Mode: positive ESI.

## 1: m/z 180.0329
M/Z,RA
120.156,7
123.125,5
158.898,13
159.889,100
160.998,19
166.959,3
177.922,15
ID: Reads as inorganic or metal-containing ion. (p = 0.65). tR 18.7 min.

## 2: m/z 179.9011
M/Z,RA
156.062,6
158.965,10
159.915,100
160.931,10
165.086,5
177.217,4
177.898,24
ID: Reads as inorganic or metal-containing ion. (p = 0.65). tR 18.8 min.

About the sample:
Source: Fungi
Instrument: amaZon X
Preparation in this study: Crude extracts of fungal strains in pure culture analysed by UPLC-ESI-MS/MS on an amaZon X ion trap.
This injection: setting: root endosphere isolate; method: UPLC-ESI-MS/MS, amaZon X; material: crude extract of pure fungal culture
Study: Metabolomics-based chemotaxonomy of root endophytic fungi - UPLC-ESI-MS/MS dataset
